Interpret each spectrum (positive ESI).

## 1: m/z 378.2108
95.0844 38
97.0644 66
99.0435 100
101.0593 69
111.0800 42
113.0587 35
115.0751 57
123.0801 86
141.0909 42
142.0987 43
Ion formula probably C17H32NO8+. The call may need more than this one scan. Confidence 0.64. Elutes at 4.7 min.
Peak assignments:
95.0844 C7H11+
97.0644 C6H9O+
99.0435 C5H7O2+
101.0593 C5H9O2+
111.0800 C7H11O+
113.0587 C6H9O2+
115.0751 C6H11O2+
123.0801 C8H11O+
141.0909 C8H13O2+

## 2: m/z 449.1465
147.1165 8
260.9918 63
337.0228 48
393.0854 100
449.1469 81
Neutral losses: C4H8 to 393.0854. Candidate ion formulas, none certain: C20H25N4O6S+ 0.50; C19H31O8P2+ 0.32; C24H27NaO5P+ 0.11. Top candidate: [M+H]+ of C20H24N4O6S. Assuming C20H25N4O6S+: main product ions: 393.0854 C16H17N4O6S+, 337.0228 C12H9N4O6S+, 260.9918 C6H5N4O6S+, 147.1165 C11H15+. Elutes at 4.9 min.

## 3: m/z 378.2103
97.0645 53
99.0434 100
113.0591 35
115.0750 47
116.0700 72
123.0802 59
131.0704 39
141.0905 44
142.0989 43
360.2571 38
Ion formula probably C17H32NO8+. The call may need more than this one scan. Confidence 0.68. Elutes at 4.9 min.
Peak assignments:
97.0645 C6H9O+
99.0434 C5H7O2+
113.0591 C6H9O2+
115.0750 C6H11O2+
123.0802 C8H11O+
131.0704 C6H11O3+
141.0905 C8H13O2+

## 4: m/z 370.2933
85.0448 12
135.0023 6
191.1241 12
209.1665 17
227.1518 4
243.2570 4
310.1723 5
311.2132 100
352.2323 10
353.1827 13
Ion formula probably C21H40NO4+. Some main peaks are unassigned, so the spectrum may be mixed. Elutes at 5.0 min.

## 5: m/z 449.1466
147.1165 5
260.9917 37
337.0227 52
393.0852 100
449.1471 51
Neutral losses: C4H8 to 393.0852. By mass alone: 147.1165 C11H15+. Candidate ion formulas, none certain: C19H31O8P2+ 0.48; C24H27NaO5P+ 0.12. Elutes at 5.1 min.

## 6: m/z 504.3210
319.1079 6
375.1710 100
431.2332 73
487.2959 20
Ion formula probably C29H47NO4P+. Confidence 0.59. Elutes at 5.1 min.
Peak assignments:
319.1079 C17H20O4P+
375.1710 C21H28O4P+
431.2332 C25H36O4P+ (loss of C4H11N)
487.2959 C29H44O4P+ (loss of NH3)
Structure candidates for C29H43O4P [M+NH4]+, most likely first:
CC(C)(C)c1cc2c(c(C(C)(C)C)c1)OP(=O)(O)Oc1c(cc(C(C)(C)C)cc1C(C)(C)C)C2 (47%)
not listed (53%)

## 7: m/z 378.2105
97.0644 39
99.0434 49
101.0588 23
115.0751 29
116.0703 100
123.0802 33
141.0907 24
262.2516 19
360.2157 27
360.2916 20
Candidate ion formulas, none certain: C17H32NO8+ 0.51. Assuming C17H32NO8+: main product ions: 141.0907 C8H13O2+, 123.0802 C8H11O+, 115.0751 C6H11O2+, 101.0588 C5H9O2+, 99.0434 C5H7O2+, 97.0644 C6H9O+. Elutes at 5.1 min.

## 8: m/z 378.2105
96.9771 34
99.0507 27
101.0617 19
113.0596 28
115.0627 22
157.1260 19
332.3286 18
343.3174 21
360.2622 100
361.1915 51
By mass alone: 113.0596 C6H9O2+. Elutes at 5.1 min.

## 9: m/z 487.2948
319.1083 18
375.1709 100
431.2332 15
Tentatively CC(C)(C)c1cc2c(c(C(C)(C)C)c1)OP(=O)(O)Oc1c(cc(C(C)(C)C)cc1C(C)(C)C)C2 (C29H43O4P, [M+H]+). Class: Organic phosphoric acids and derivatives. Confidence 0.54. Elutes at 5.2 min.
Peak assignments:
319.1083 C17H20O4P+
375.1709 C21H28O4P+
431.2332 C25H36O4P+ (loss of C4H8)
Structure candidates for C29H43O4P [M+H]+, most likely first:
CC(C)(C)c1cc2c(c(C(C)(C)C)c1)OP(=O)(O)Oc1c(cc(C(C)(C)C)cc1C(C)(C)C)C2 (54%)
CC(C)(C)c1ccc2c(C(C)(C)C)c1Cc1c(C(C)(C)C)ccc(c1C(C)(C)C)OP(=O)(O)O2 (4%)
COP1(=O)Oc2c(cc(C(C)(C)C)cc2C(C)(C)C)-c2cc(C(C)(C)C)cc(C(C)(C)C)c2O1 (4%)
CC(C)(C)c1cc2c(c(C(C)(C)C)c1)Cc1c(cc(C(C)(C)C)cc1C(C)(C)C)OP(=O)(O)O2 (4%)
not listed (34%)

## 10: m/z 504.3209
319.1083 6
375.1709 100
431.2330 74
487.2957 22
Ion formula probably C29H47NO4P+. Confidence 0.59. Elutes at 5.2 min.
Peak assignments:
319.1083 C17H20O4P+
375.1709 C21H28O4P+
431.2330 C25H36O4P+ (loss of C4H11N)
487.2957 C29H44O4P+ (loss of NH3)
Structure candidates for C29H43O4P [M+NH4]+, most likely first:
CC(C)(C)c1cc2c(c(C(C)(C)C)c1)OP(=O)(O)Oc1c(cc(C(C)(C)C)cc1C(C)(C)C)C2 (47%)
not listed (53%)

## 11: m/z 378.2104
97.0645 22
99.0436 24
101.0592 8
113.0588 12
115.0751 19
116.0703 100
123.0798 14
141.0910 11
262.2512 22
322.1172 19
Candidate ion formulas, none certain: C17H32NO8+ 0.59. Assuming C17H32NO8+: main product ions: 141.0910 C8H13O2+, 123.0798 C8H11O+, 115.0751 C6H11O2+, 113.0588 C6H9O2+, 101.0592 C5H9O2+, 99.0436 C5H7O2+, 97.0645 C6H9O+. Elutes at 5.3 min.

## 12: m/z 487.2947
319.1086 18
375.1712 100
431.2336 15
Tentatively CC(C)(C)c1cc2c(c(C(C)(C)C)c1)OP(=O)(O)Oc1c(cc(C(C)(C)C)cc1C(C)(C)C)C2 (C29H43O4P, [M+H]+). Class: Organic phosphoric acids and derivatives. Confidence 0.54. Elutes at 5.3 min.
Peak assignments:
319.1086 C17H20O4P+
375.1712 C21H28O4P+
431.2336 C25H36O4P+ (loss of C4H8)
Structure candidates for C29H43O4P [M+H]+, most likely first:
CC(C)(C)c1cc2c(c(C(C)(C)C)c1)OP(=O)(O)Oc1c(cc(C(C)(C)C)cc1C(C)(C)C)C2 (54%)
CC(C)(C)c1ccc2c(C(C)(C)C)c1Cc1c(C(C)(C)C)ccc(c1C(C)(C)C)OP(=O)(O)O2 (4%)
COP1(=O)Oc2c(cc(C(C)(C)C)cc2C(C)(C)C)-c2cc(C(C)(C)C)cc(C(C)(C)C)c2O1 (4%)
CC(C)(C)c1cc2c(c(C(C)(C)C)c1)Cc1c(cc(C(C)(C)C)cc1C(C)(C)C)OP(=O)(O)O2 (4%)
not listed (34%)

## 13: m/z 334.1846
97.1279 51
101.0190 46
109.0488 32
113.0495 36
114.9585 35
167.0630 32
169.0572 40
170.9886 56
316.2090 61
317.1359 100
The ion is C15H28NO7+. A better scan would help confirm this. Some main peaks are unassigned, so the spectrum may be mixed. Elutes at 5.4 min.

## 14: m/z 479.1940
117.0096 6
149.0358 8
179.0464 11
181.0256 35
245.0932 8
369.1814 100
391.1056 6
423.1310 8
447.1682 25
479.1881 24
Neutral losses: CH4O to 447.1682. Candidate ion formulas, none certain: C21H37O8P2+ 0.09. Elutes at 5.4 min.

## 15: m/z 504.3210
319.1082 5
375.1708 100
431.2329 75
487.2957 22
Ion formula probably C29H47NO4P+. Confidence 0.59. Elutes at 5.6 min.
Peak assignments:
319.1082 C17H20O4P+
375.1708 C21H28O4P+
431.2329 C25H36O4P+ (loss of C4H11N)
487.2957 C29H44O4P+ (loss of NH3)
Structure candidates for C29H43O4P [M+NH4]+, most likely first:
CC(C)(C)c1cc2c(c(C(C)(C)C)c1)OP(=O)(O)Oc1c(cc(C(C)(C)C)cc1C(C)(C)C)C2 (47%)
not listed (53%)

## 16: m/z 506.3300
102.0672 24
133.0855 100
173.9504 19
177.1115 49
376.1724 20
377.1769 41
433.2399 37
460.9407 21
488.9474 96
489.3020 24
By mass alone: 133.0855 C6H13O3+. Elutes at 5.7 min.

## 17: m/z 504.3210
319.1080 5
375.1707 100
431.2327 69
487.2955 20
Ion formula probably C29H47NO4P+. Confidence 0.59. Elutes at 5.7 min.
Peak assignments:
319.1080 C17H20O4P+
375.1707 C21H28O4P+
431.2327 C25H36O4P+ (loss of C4H11N)
487.2955 C29H44O4P+ (loss of NH3)
Structure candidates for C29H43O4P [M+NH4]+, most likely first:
CC(C)(C)c1cc2c(c(C(C)(C)C)c1)OP(=O)(O)Oc1c(cc(C(C)(C)C)cc1C(C)(C)C)C2 (47%)
not listed (53%)

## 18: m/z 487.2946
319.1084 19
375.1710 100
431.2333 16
Tentatively CC(C)(C)c1cc2c(c(C(C)(C)C)c1)OP(=O)(O)Oc1c(cc(C(C)(C)C)cc1C(C)(C)C)C2 (C29H43O4P, [M+H]+). Class: Organic phosphoric acids and derivatives. Confidence 0.54. Elutes at 5.7 min.
Peak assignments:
319.1084 C17H20O4P+
375.1710 C21H28O4P+
431.2333 C25H36O4P+ (loss of C4H8)
Structure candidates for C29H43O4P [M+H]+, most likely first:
CC(C)(C)c1cc2c(c(C(C)(C)C)c1)OP(=O)(O)Oc1c(cc(C(C)(C)C)cc1C(C)(C)C)C2 (54%)
CC(C)(C)c1ccc2c(C(C)(C)C)c1Cc1c(C(C)(C)C)ccc(c1C(C)(C)C)OP(=O)(O)O2 (4%)
COP1(=O)Oc2c(cc(C(C)(C)C)cc2C(C)(C)C)-c2cc(C(C)(C)C)cc(C(C)(C)C)c2O1 (4%)
CC(C)(C)c1cc2c(c(C(C)(C)C)c1)Cc1c(cc(C(C)(C)C)cc1C(C)(C)C)OP(=O)(O)O2 (4%)
not listed (34%)

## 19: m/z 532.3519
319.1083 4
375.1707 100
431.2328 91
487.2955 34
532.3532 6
Neutral losses: C2H7N to 487.2955. Candidate ion formulas, none certain: C31H51NO4P+ 0.47. Elutes at 5.8 min.

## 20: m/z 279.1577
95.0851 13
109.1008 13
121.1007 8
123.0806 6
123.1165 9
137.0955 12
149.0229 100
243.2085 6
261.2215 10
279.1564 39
Ion C16H23O4+, likely [M+H]+ of C16H22O4; structure open. Class: Benzene and substituted derivatives. Confidence 1.00. Elutes at 5.8 min.
Peak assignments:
95.0851 C7H11+
109.1008 C8H13+
121.1007 C9H13+
123.0806 C8H11O+
123.1165 C9H15+
137.0955 C9H13O+
149.0229 C8H5O3+
279.1564 C16H23O4+ precursor
Structure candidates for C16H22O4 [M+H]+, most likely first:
Dibutyl phthalate, CCCCOC(=O)c1ccccc1C(=O)OCCCC (19%)
not listed (81%)

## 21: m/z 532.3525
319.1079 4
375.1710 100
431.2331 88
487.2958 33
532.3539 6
Neutral losses: C2H7N to 487.2958. Candidate ion formulas, none certain: C31H51NO4P+ 0.42. Elutes at 6.0 min.

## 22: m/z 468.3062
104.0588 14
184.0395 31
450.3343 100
Ion formula probably C22H47NO7P+. Some main peaks are unassigned, so the spectrum may be mixed. Elutes at 6.1 min.

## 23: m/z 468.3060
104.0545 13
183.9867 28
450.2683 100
Ion formula probably C22H47NO7P+. Some main peaks are unassigned, so the spectrum may be mixed. Elutes at 6.2 min.

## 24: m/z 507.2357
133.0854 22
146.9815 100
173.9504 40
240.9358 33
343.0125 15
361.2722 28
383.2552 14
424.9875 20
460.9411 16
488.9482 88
By mass alone: 133.0854 C6H13O3+. Elutes at 6.3 min.

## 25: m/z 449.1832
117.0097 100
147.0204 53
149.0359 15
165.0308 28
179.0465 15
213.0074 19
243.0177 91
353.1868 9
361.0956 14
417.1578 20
Ion formula probably C20H35O7P2+. Confidence 0.58. Elutes at 6.4 min.
Peak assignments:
147.0204 C5H8O3P+
149.0359 C5H10O3P+
165.0308 C5H10O4P+
179.0465 C6H12O4P+
213.0074 C5H11O5P2+
243.0177 C6H13O6P2+
353.1868 C19H30O4P+ (loss of CH5O3P)
361.0956 C15H23O6P2+ (loss of C5H12O)
417.1578 C19H31O6P2+ (loss of CH4O)

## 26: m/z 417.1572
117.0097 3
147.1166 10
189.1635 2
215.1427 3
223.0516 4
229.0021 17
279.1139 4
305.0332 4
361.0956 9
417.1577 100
[M+H]+ of C19H30O6P2; a weak lead is CC(C)(C)c1ccc(OP2OCC3(COP(O)OC3)CO2)c(C(C)(C)C)c1 or something close to it. Confidence 0.51. Elutes at 6.4 min.
Peak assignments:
147.1166 C11H15+
189.1635 C14H21+
215.1427 C15H19O+
223.0516 C11H12O3P+
229.0021 C5H11O6P2+
279.1139 C15H20O3P+
305.0332 C11H15O6P2+
361.0956 C15H23O6P2+ (loss of C4H8)
417.1577 C19H31O6P2+ precursor
Structure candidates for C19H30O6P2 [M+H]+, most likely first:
CC(C)(C)c1ccc(OP2OCC3(COP(O)OC3)CO2)c(C(C)(C)C)c1 (35%)
not listed (65%)

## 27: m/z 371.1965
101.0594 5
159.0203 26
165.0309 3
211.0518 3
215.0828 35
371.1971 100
Likely metal adduct ion. Confidence 0.51. Elutes at 6.4 min.

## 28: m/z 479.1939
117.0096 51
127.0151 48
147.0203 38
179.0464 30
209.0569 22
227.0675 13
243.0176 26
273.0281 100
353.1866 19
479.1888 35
Ion C21H37O8P2+, likely [M+H]+ of C21H36O8P2; structure open. Confidence 0.81. Elutes at 6.5 min.
Peak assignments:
127.0151 C2H8O4P+
147.0203 C5H8O3P+
179.0464 C6H12O4P+
209.0569 C7H14O5P+
243.0176 C6H13O6P2+
273.0281 C7H15O7P2+
353.1866 C19H30O4P+
479.1888 C21H37O8P2+ precursor
Structure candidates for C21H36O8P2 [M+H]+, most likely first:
COP(=O)(OC)OCC1(CO)COP(Oc2ccc(C(C)(C)C)cc2C(C)(C)C)OC1 (in silico) (13%)
not listed (87%)

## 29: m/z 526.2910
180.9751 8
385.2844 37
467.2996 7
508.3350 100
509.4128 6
Ion formula probably C27H45NO7P+. A better scan would help confirm this. Elutes at 6.7 min.

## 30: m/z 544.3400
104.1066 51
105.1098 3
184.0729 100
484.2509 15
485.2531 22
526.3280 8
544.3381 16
Probably LPC 20:4, C28H50NO7P, as [M+H]+. Confidence 0.75. Elutes at 6.8 min.
Peak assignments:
104.1066 C5H14NO+
184.0729 C5H15NO4P+
526.3280 C28H49NO6P+ (loss of H2O)
544.3381 C28H51NO7P+ precursor

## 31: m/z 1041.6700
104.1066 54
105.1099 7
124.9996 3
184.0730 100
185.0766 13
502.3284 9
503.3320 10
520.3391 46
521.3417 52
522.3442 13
Ion formula probably C52H101N2O14P2+. The selected precursor is its M+2 isotope peak. Confidence 0.74. Elutes at 6.8 min.

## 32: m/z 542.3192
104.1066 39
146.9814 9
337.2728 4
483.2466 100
Ion C26H50NNaO7P+, likely [M+Na]+ of C26H50NO7P; structure open. Class: Glycerophospholipids. Confidence 0.99. Elutes at 6.9 min.
Peak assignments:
104.1066 C5H14NO+
146.9814 C2H5NaO4P+
337.2728 C21H37O3+
483.2466 C23H41NaO7P+ (loss of C3H9N)

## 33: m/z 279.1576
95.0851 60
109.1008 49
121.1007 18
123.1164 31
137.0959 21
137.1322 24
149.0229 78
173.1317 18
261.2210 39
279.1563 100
Ion C16H23O4+, likely [M+H]+ of C16H22O4; structure open. Class: Benzene and substituted derivatives. Confidence 0.93. Elutes at 6.9 min.
Peak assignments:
95.0851 C7H11+
109.1008 C8H13+
121.1007 C9H13+
123.1164 C9H15+
137.0959 C9H13O+
137.1322 C10H17+
149.0229 C8H5O3+
173.1317 C13H17+
279.1563 C16H23O4+ precursor
Structure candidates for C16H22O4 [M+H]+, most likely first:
Dibutyl phthalate, CCCCOC(=O)c1ccccc1C(=O)OCCCC (20%)
Diisobutyl phthalate, CC(C)COC(=O)c1ccccc1C(=O)OCC(C)C (11%)
MEHP, CCCCC(CC)COC(=O)c1ccccc1C(=O)O (6%)
Octyl hydrogen phthalate, CCCCCCCCOC(=O)c1ccccc1C(=O)O (4%)
not listed (59%)

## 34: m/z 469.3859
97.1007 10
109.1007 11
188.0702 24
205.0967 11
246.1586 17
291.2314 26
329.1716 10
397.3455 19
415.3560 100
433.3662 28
Ion formula probably C28H53O5+. Confidence 0.71. Elutes at 7.0 min.
Peak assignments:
97.1007 C7H13+
109.1007 C8H13+
397.3455 C28H45O+ (loss of H8O4)
415.3560 C28H47O2+ (loss of 3 H2O)
433.3662 C28H49O3+ (loss of 2 H2O)

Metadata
Source: Homo sapiens
Instrument: LTQ Velos ETD
Clinical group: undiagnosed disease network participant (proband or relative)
Material: blood plasma
Method: LC-MS/MS lipidomics, positive mode
Study: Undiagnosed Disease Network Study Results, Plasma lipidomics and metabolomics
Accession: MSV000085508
